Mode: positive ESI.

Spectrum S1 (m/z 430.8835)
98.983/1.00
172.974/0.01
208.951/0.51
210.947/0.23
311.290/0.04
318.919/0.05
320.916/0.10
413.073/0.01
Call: Reads as inorganic or metal-containing ion. (p = 0.80). Eluted at 2614 s.

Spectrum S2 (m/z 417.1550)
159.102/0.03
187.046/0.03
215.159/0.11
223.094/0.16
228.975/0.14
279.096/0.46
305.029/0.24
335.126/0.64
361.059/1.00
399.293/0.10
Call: Tentative composition C19H31O6P2+. A better scan would help confirm this. Some main peaks are unassigned, so the spectrum may be mixed. Eluted at 2622 s.

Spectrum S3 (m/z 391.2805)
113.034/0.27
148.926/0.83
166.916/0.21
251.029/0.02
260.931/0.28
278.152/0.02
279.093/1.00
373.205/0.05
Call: Tentative composition C24H39O4+. A better scan would help confirm this. Some main peaks are unassigned, so the spectrum may be mixed. Eluted at 2623 s.

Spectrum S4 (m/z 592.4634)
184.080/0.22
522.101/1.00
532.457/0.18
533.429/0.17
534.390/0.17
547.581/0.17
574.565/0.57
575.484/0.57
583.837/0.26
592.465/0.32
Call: The ion is C32H67NO6P+. A better scan would help confirm this. Some main peaks are unassigned, so the spectrum may be mixed. Eluted at 2631 s.

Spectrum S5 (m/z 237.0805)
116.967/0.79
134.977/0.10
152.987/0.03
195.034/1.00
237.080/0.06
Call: Likely calcium adduct ion: CaC8H21O3S+. (p = 0.93). Eluted at 2632 s.

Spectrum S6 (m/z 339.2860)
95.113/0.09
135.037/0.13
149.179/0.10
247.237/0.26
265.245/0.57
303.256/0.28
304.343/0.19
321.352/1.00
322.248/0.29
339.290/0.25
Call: The ion is C21H39O3+. A better scan would help confirm this. Some main peaks are unassigned, so the spectrum may be mixed. Eluted at 2636 s.

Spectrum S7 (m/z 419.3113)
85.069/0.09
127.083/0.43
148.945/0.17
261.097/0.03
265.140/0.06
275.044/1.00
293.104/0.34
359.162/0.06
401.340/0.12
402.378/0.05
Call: The ion is C26H43O4+. A better scan would help confirm this. Some main peaks are unassigned, so the spectrum may be mixed. Eluted at 2641 s.

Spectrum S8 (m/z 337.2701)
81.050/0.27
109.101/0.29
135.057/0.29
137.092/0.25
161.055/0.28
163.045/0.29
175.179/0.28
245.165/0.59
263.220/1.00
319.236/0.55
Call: The ion is C21H37O3+. A better scan would help confirm this. Some main peaks are unassigned, so the spectrum may be mixed. Eluted at 2648 s.

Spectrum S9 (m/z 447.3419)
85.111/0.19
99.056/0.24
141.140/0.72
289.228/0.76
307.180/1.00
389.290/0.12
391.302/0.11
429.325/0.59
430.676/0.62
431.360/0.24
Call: Tentative composition C28H47O4+. A better scan would help confirm this. Some main peaks are unassigned, so the spectrum may be mixed. Eluted at 2653 s.

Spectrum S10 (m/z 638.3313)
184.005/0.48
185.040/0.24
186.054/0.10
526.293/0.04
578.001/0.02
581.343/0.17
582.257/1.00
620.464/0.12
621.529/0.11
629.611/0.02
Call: Tentative composition C33H54NO7P2+. This ion alone may not settle the call. Some main peaks are unassigned, so the spectrum may be mixed. Eluted at 2654 s.

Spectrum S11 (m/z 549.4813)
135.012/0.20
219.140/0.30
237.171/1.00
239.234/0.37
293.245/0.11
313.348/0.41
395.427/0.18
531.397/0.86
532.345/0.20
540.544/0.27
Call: The ion is C35H65O4+. A better scan would help confirm this. Eluted at 2656 s.

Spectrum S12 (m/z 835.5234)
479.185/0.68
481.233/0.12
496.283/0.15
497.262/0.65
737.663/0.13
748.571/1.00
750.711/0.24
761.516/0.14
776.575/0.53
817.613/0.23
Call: Tentative composition C43H80O13P+. This ion alone may not settle the call. Eluted at 2657 s.

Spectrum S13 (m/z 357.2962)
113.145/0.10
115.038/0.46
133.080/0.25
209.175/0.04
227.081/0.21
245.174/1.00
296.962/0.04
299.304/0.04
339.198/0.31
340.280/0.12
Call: Tentative composition C21H41O4+. Eluted at 2660 s.

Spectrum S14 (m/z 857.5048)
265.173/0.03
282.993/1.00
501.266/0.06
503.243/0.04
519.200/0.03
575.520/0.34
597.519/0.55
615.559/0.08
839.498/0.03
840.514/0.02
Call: The ion is C43H79NaO13P+. A better scan would help confirm this. Eluted at 2662 s.

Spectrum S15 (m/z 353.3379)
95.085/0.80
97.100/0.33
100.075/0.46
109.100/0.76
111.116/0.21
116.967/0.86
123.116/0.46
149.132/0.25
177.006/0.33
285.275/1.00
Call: Ion C23H45O2+, likely [M+H]+ of C23H44O2; structure open. A better scan would help confirm this. (p = 0.83). Eluted at 2669 s.
Peak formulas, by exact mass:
285.275 C18H37O2+ (C5H8 lost)
149.132 C11H17+
123.116 C9H15+
111.116 C8H15+
109.100 C8H13+
97.100 C7H13+
95.085 C7H11+

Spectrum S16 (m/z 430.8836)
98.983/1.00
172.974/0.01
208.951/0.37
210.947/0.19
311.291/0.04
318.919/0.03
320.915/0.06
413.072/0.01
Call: Reads as inorganic or metal-containing ion. (p = 0.80). Eluted at 2674 s.

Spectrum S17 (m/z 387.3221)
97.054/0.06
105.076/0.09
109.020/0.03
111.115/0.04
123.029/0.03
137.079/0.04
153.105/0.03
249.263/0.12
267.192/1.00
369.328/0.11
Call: The ion is C26H43O2+. A better scan would help confirm this. Some main peaks are unassigned, so the spectrum may be mixed. Eluted at 2685 s.

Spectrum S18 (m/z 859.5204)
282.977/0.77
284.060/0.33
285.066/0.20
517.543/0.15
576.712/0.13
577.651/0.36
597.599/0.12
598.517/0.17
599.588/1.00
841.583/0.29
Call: Tentative composition C43H81NaO13P+. A better scan would help confirm this. Eluted at 2693 s.

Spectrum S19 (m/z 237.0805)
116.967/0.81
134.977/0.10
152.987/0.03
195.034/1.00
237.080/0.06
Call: Likely calcium adduct ion: CaC8H21O3S+. (p = 0.93). Eluted at 2701 s.

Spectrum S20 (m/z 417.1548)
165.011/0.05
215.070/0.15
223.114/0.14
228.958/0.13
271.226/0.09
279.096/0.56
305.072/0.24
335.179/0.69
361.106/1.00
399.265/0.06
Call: Tentative composition C19H31O6P2+. A better scan would help confirm this. Eluted at 2704 s.

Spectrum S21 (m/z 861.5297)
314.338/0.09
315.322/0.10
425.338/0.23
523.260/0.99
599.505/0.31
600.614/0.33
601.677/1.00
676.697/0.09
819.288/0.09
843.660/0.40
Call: Tentative composition C50H79NaO8P+. This ion alone may not settle the call. Eluted at 2706 s.

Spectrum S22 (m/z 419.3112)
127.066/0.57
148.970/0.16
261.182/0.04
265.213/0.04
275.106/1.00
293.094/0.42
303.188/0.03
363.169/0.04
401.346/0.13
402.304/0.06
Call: Tentative composition C26H43O4+. A better scan would help confirm this. Some main peaks are unassigned, so the spectrum may be mixed. Eluted at 2720 s.

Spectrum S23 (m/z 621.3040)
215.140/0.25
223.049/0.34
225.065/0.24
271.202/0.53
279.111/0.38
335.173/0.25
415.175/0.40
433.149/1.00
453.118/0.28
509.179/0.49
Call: Formula candidates: C33H51O7P2+ (score 0.25, explains 97%). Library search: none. Eluted at 2733 s.

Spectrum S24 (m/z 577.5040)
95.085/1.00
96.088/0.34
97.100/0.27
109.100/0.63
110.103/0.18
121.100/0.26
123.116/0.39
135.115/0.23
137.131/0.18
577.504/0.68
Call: By mass alone: 137.131 C10H17+, 135.115 C10H15+, 123.116 C9H15+, 121.100 C9H13+, 109.100 C8H13+, 97.100 C7H13+, 95.085 C7H11+. Formula candidates: C39H65N2O+ (score 0.14, explains 74%). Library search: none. Eluted at 2740 s.

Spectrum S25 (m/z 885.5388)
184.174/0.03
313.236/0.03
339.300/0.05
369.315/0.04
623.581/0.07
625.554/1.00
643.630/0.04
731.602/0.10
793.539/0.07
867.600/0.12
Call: Tentative composition C47H82O13P+. This ion alone may not settle the call. Eluted at 2746 s.

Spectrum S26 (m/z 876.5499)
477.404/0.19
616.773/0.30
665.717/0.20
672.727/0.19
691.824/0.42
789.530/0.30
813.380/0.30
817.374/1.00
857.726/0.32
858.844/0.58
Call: Tentative composition C43H84NNaO13P+. This ion alone may not settle the call. Some main peaks are unassigned, so the spectrum may be mixed. Eluted at 2752 s.

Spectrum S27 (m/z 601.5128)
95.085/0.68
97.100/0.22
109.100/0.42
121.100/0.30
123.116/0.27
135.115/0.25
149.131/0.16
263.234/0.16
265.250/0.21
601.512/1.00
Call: Ion C39H69O4+, likely [M+H-H2O]+ of C39H70O5; structure open. (p = 0.84). Eluted at 2757 s.
Peak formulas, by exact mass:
601.512 C39H69O4+ (precursor)
265.250 C18H33O+
263.234 C18H31O+
149.131 C11H17+
135.115 C10H15+
123.116 C9H15+
121.100 C9H13+
109.100 C8H13+
97.100 C7H13+
95.085 C7H11+

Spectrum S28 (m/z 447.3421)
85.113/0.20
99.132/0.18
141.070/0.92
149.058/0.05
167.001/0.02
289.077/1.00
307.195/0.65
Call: Tentative composition C28H47O4+. A better scan would help confirm this. Some main peaks are unassigned, so the spectrum may be mixed. Eluted at 2771 s.

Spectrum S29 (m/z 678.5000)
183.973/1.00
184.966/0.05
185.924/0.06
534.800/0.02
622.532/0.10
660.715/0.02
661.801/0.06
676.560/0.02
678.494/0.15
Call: Tentative composition C36H73NO8P+. A better scan would help confirm this. Some main peaks are unassigned, so the spectrum may be mixed. Eluted at 2777 s.

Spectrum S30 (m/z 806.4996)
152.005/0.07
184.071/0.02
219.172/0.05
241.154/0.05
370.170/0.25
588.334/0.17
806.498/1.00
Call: Tentatively CC(C)Cc1cc(Cn2c(=O)n(Cc3cc(CC(C)C)c(O)c(C(C)(C)C)c3)c(=O)n(Cc3cc(CC(C)C)c(O)c(C(C)(C)C)c3)c2=O)cc(C(C)(C)C)c1O or a related isomer (C48H69N3O6, [M+Na]+). Class: Benzene and substituted derivatives. (p = 0.51). Eluted at 2782 s.
Peak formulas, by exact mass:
806.498 C48H69N3NaO6+ (precursor)
588.334 C33H47N3NaO5+
370.170 C18H25N3NaO4+
241.154 C15H22NaO+
219.172 C15H23O+
184.071 C10H11NNaO+
152.005 C3H3N3NaO3+
Possible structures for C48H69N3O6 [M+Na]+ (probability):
Irganox 3114, CC(C)(C)c1cc(Cn2c(=O)n(Cc3cc(C(C)(C)C)c(O)c(C(C)(C)C)c3)c(=O)n(Cc3cc(C(C)(C)C)c(O)c(C(C)(C)C)c3)c2=O)cc(C(C)(C)C)c1O 0.30
CC(C)Cc1cc(Cn2c(=O)n(Cc3cc(CC(C)C)c(O)c(C(C)(C)C)c3)c(=O)n(Cc3cc(CC(C)C)c(O)c(C(C)(C)C)c3)c2=O)cc(C(C)(C)C)c1O 0.03
none of these 0.67

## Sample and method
Organism or sample type: Homo sapiens
Instrument: LTQ Orbitrap Velos
This injection: treatment: pandemic H1N1 influenza virus (Cal04); method: lipidomics LC-MS/MS, positive mode, C18 column, LTQ Orbitrap Velos; time: 24 h; extract: MPLEx chloroform/methanol, organic phase (lipids); strain: Calu-3; material: cultured lung cells, lipid extract
Study: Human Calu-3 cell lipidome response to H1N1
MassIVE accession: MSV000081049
